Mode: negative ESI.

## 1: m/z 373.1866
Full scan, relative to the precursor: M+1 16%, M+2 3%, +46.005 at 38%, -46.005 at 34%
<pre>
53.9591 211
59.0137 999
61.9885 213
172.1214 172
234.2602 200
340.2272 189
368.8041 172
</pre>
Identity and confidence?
Ion formula probably C18H29O8-. This scan alone may not settle the call. Much of the strong signal is not assigned to this ion. RT 1107 s. Energy setting: 30.

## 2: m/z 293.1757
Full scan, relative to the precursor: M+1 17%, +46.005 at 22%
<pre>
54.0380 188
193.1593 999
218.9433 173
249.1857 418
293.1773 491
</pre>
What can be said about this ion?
C17H25O4-; most likely C17H26O4 as [M-H]-. No structure assigned. (p = 0.72). RT 1107 s. Energy setting: 30.
Assigned peaks: 193.1593 C13H21O-; 249.1857 C16H25O2-; 293.1773 precursor

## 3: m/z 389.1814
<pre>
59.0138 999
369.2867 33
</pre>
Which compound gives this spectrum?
Ion formula probably C18H29O9-. (p = 0.67) The spectrum may be mixed. RT 1107 s. Energy setting: 30.
Assigned peaks: 59.0138 C2H3O2-

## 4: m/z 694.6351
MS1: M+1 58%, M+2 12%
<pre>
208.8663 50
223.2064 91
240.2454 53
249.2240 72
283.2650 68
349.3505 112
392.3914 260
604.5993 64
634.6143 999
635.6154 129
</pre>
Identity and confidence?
Ion formula probably C43H84NO5-. This scan alone may not settle the call. (p = 0.74). RT 1107 s. Energy setting: 30.
Assigned peaks: 223.2064 C15H27O-; 283.2650 C18H35O2-; 634.6143 C41H80NO3-

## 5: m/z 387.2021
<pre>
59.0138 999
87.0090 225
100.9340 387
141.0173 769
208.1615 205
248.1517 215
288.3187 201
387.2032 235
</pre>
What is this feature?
Ion formula probably C19H31O8-. This scan alone may not settle the call. Much of the strong signal is not assigned to this ion. The spectrum may be mixed. RT 1107 s. Energy setting: 30.

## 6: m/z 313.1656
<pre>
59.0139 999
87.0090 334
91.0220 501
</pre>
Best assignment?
Ion formula probably C16H25O6-. This scan alone may not settle the call. (p = 0.83) The spectrum may be mixed. RT 1107 s. Energy setting: 30.
Assigned peaks: 59.0139 C2H3O2-; 87.0090 C3H3O3-

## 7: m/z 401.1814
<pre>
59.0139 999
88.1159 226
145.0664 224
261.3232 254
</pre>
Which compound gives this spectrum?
Ion formula probably C19H29O9-. (p = 0.77) The spectrum may be mixed. RT 1107 s. Energy setting: 30.
Assigned peaks: 59.0139 C2H3O2-; 145.0664 C10H9O-

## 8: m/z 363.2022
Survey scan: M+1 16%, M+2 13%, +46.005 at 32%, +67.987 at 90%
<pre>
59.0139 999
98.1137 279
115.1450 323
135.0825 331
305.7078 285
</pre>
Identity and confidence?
Ion formula probably C17H31O8-. This scan alone may not settle the call. RT 1107 s. Energy setting: 30.

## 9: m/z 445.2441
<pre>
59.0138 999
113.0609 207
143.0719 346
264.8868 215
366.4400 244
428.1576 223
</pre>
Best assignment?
Ion formula probably C22H37O9-. This scan alone may not settle the call. (p = 0.74) The spectrum may be mixed. RT 1108 s. Energy setting: 30.
Assigned peaks: 59.0138 C2H3O2-; 113.0609 C6H9O2-; 143.0719 C7H11O3-

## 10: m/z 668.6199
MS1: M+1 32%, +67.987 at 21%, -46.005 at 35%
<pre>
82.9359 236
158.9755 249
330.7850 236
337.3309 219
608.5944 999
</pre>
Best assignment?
Ion formula probably C41H82NO5-. This scan alone may not settle the call. RT 1109 s. Energy setting: 30.

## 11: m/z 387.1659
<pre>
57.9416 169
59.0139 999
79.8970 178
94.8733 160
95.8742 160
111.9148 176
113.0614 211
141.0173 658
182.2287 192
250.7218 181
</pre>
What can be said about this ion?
Ion formula probably C18H27O9-. This scan alone may not settle the call. Much of the strong signal is not assigned to this ion. The spectrum may be mixed. RT 1109 s. Energy setting: 30.

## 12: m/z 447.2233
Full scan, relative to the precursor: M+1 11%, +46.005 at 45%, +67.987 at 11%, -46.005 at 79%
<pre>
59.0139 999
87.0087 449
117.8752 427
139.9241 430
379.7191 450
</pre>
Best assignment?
Ion formula probably C21H35O10-. (p = 0.52). RT 1109 s. Energy setting: 30.
Assigned peaks: 59.0139 C2H3O2-; 87.0087 C3H3O3-

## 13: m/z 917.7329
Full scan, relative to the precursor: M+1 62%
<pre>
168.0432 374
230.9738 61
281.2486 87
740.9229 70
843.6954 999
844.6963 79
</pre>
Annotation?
Tentatively the lipid SM 44:1;O3 (C49H99N2O7P, [M+CH3COO]-). (p = 0.65). RT 1109 s. Energy setting: 30.
Assigned peaks: 168.0432 C4H11NO4P-; 281.2486 C18H33O2-; 843.6954 C48H96N2O7P-

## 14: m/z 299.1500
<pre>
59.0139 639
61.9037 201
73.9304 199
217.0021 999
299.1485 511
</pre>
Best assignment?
Composition C15H23O6-; not identified further. Another ion of the same compound would help confirm this. The spectrum may be mixed. RT 1110 s. Energy setting: 30.

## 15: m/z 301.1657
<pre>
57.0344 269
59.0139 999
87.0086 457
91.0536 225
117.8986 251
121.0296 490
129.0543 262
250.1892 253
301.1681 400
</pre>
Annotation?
Ion formula probably C15H25O6-. (p = 0.68) The spectrum may be mixed. RT 1110 s. Energy setting: 30.
Assigned peaks: 57.0344 C3H5O-; 59.0139 C2H3O2-; 87.0086 C3H3O3-; 121.0296 C7H5O2-; 301.1681 precursor

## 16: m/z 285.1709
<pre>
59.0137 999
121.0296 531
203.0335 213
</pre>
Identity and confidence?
Ion formula probably C15H25O5-. (p = 0.57) The spectrum may be mixed. RT 1110 s. Energy setting: 30.
Assigned peaks: 59.0137 C2H3O2-; 121.0296 C7H5O2-

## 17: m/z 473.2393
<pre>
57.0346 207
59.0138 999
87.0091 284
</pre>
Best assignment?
Ion formula probably C23H37O10-. Another ion of the same compound would help confirm this. (p = 0.74) The spectrum may be mixed. RT 1111 s. Energy setting: 30.
Assigned peaks: 57.0346 C3H5O-; 59.0138 C2H3O2-; 87.0091 C3H3O3-

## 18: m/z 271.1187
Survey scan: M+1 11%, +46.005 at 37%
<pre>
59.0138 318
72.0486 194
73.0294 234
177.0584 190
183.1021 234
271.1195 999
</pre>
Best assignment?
Ion formula probably C13H19O6-. (p = 0.52). RT 1111 s. Energy setting: 30.
Assigned peaks: 59.0138 C2H3O2-; 73.0294 C3H5O2-; 183.1021 C10H15O3-; 271.1195 precursor

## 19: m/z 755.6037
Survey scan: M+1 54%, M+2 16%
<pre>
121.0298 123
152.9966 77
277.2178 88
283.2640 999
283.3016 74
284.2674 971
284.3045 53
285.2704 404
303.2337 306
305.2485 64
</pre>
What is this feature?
Ion formula probably C44H83O9-. This scan alone may not settle the call. (p = 0.70). RT 1111 s. Energy setting: 30.
Assigned peaks: 121.0298 C7H5O2-; 277.2178 C18H29O2-; 283.2640 C18H35O2-; 283.3016 C19H39O-; 303.2337 C20H31O2-; 305.2485 C20H33O2-

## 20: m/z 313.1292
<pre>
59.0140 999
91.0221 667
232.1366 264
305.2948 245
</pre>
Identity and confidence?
Composition C15H21O7-; not identified further. Another ion of the same compound would help confirm this. The spectrum may be mixed. RT 1112 s. Energy setting: 30.

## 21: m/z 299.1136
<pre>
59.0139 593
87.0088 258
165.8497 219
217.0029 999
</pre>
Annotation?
Ion formula probably C14H19O7-. This scan alone may not settle the call. The spectrum may be mixed. RT 1112 s. Energy setting: 30.

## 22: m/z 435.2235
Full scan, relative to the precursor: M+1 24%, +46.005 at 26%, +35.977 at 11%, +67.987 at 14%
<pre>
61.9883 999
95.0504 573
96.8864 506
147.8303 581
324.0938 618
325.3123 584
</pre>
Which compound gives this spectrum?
Ion formula probably C20H35O10-. This scan alone may not settle the call. Much of the strong signal is not assigned to this ion. RT 1112 s. Energy setting: 30.

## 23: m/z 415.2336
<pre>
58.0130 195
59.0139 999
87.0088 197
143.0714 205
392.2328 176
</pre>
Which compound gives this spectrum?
Composition C21H35O8-; not identified further. This scan alone may not settle the call. (p = 0.96) The spectrum may be mixed. RT 1112 s. Energy setting: 30.
Assigned peaks: 59.0139 C2H3O2-; 87.0088 C3H3O3-; 143.0714 C7H11O3-

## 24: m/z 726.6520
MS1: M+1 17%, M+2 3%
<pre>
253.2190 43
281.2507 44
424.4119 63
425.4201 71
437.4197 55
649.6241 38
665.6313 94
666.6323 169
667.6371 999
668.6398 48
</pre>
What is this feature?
Ion formula probably C44H86NO6-. What was isolated is the M+2 isotope of that ion. RT 1113 s. Energy setting: 30.

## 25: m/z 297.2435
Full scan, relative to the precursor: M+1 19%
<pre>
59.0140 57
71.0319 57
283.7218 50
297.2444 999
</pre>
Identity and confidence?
Ion formula probably C18H33O3-. RT 1113 s. Energy setting: 30.

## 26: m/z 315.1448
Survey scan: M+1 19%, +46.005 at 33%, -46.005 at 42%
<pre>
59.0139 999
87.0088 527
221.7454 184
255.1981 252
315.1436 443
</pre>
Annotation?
Ion formula probably C15H23O7-. (p = 0.57). RT 1113 s. Energy setting: 30.
Assigned peaks: 59.0139 C2H3O2-; 87.0088 C3H3O3-; 315.1436 precursor

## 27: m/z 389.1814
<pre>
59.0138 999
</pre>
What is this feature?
Ion formula probably C18H29O9-. (p = 0.70) The spectrum may be mixed. RT 1113 s. Energy setting: 30.
Assigned peaks: 59.0138 C2H3O2-

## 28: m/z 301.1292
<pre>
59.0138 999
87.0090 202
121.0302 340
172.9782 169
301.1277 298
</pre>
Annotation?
Ion formula probably C14H21O7-. (p = 0.68) The spectrum may be mixed. RT 1113 s. Energy setting: 30.
Assigned peaks: 59.0138 C2H3O2-; 87.0090 C3H3O3-; 121.0302 C7H5O2-; 301.1277 precursor

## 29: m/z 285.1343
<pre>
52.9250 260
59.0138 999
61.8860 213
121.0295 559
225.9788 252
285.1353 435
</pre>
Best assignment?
Ion formula probably C14H21O6-. (p = 0.89) The spectrum may be mixed. RT 1113 s. Energy setting: 30.
Assigned peaks: 59.0138 C2H3O2-; 121.0295 C7H5O2-; 285.1353 precursor

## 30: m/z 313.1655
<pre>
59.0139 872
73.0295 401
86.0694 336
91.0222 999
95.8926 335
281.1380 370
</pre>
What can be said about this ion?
Ion formula probably C16H25O6-. This scan alone may not settle the call. The spectrum may be mixed. RT 1113 s. Energy setting: 30.

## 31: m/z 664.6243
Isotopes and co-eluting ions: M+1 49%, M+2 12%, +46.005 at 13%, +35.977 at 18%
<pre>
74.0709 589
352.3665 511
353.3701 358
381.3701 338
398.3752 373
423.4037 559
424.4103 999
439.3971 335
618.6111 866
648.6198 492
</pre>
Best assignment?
Ion formula probably C42H82NO4-. Much of the strong signal is not assigned to this ion. RT 1114 s. Energy setting: 30.

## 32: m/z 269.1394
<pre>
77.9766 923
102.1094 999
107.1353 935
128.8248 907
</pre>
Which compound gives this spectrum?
Ion formula probably C14H21O5-. This scan alone may not settle the call. The spectrum may be mixed. RT 1114 s. Energy setting: 30.

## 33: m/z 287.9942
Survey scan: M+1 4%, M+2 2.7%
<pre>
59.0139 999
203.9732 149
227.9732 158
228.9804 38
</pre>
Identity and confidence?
Precursor loses C2H4O2 to 227.9732. RT 1114 s. Energy setting: 30.

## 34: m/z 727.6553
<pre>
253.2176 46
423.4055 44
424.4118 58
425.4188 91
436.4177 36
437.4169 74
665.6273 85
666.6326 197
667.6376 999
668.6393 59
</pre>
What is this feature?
Formula candidates: C43H87N2O6-, score 0.30. The spectrum may be mixed. RT 1114 s. Energy setting: 30.

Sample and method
Sample origin: Caenorhabditis elegans
Acquired on: Thermo Orbitrap ID-X Tribrid
Method: negative mode lipidomics, C18
Time: day 1 adult
Genotype: wild type
Material: whole worms (day 1 adults)
Medium: NGM plates with OP50, 51 mM NaCl
Run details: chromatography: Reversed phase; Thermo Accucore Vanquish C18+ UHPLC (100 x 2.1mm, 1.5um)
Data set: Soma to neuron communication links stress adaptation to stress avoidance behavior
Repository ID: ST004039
